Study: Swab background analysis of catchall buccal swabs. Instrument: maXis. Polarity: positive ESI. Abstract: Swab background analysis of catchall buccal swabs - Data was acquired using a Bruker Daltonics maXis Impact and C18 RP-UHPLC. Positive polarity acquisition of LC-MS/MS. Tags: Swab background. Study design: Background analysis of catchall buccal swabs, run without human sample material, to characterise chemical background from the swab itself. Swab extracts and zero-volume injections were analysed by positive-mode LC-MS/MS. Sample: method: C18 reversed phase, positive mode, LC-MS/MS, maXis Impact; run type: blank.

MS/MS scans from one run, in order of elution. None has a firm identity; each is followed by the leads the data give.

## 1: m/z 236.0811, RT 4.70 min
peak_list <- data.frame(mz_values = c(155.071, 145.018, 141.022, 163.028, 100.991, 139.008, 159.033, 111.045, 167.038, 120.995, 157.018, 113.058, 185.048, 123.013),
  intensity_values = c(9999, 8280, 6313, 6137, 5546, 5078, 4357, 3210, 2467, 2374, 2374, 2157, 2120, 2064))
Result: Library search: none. Formula: undetermined. Mass differences fit C3H9NO2 to 145.018.

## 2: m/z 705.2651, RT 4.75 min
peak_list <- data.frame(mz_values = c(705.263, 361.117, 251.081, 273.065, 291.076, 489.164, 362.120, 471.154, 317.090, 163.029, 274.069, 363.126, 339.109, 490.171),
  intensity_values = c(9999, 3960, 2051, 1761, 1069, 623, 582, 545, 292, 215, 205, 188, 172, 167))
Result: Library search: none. Tentative formulas, best first: C35H46O13P+, score 0.56. Top candidate: [M+H]+ of C35H45O13P. Assuming C35H46O13P+: peaks explained: 317.090 C13H17O9+, 291.076 C15H16O4P+, 273.065 C15H14O3P+, 251.081 C13H16O3P+.

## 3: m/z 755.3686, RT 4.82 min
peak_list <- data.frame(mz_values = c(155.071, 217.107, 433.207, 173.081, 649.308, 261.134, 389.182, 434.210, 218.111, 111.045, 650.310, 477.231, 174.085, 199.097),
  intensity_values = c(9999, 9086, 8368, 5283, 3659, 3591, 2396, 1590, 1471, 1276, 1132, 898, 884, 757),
  ann = c("C8H11O3+", "C10H17O5+", "C20H33O10+", "C8H13O4+", "C30H49O15+", "C12H21O6+", "C18H29O9+", NA, NA, "C6H7O2+", NA, "C22H37O11+", NA, "C10H15O4+"))
Result: Ion C34H59O18+, likely [M+H]+ of C34H58O18; structure open. Confidence 0.71.

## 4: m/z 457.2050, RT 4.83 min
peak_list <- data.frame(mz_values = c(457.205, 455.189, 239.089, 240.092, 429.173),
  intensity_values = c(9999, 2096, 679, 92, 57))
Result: Ion formula C20H34NaO10+; adduct and structure open. Another ion of the same compound would help confirm this.

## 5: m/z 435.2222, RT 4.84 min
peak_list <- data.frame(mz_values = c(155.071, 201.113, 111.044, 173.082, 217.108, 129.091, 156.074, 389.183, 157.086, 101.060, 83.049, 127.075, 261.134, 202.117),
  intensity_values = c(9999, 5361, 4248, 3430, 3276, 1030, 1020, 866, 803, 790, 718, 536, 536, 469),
  ann = c("C8H11O3+", "C10H17O4+", "C6H7O2+", "C8H13O4+", "C10H17O5+", "C7H13O2+", NA, "C18H29O9+", "C8H13O3+", "C5H9O2+", "C5H7O+", "C7H11O2+", "C12H21O6+", NA))
Result: Ion C20H35O10+, likely [M+H]+ of C20H34O10; structure open. Confidence 0.89.

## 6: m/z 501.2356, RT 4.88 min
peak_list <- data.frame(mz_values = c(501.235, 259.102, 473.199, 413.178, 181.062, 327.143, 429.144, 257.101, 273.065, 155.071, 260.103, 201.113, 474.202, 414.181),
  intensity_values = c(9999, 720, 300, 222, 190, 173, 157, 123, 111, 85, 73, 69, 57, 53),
  ann = c("C22H38NaO11+ (precursor)", "C8H19O9+", "C20H34NaO11+", NA, NA, NA, NA, NA, NA, "C8H11O3+", NA, "C10H17O4+", NA, NA))
Result: Tentative composition C22H38NaO11+. Another ion of the same compound would help confirm this. Confidence 0.68.

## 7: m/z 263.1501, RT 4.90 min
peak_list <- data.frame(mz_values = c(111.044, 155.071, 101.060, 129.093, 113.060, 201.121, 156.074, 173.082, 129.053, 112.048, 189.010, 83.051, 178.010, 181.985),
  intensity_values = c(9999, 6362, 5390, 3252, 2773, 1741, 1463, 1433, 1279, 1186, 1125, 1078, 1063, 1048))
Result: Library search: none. Tentative formulas, best first: C12H23O6+, score 0.23; C13H19N4O2+, score 0.13.

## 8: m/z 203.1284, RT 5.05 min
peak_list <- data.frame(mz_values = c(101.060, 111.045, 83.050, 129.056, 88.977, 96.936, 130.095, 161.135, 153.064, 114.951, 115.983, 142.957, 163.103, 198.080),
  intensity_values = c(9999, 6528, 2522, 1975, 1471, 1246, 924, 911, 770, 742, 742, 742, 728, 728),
  ann = c("C5H9O2+", "C6H7O2+", "C5H7O+", "C6H9O3+", NA, NA, NA, NA, NA, NA, NA, NA, NA, NA))
Result: Ion C10H19O4+, likely [M+H]+ of C10H18O4; structure open. Confidence 0.88.
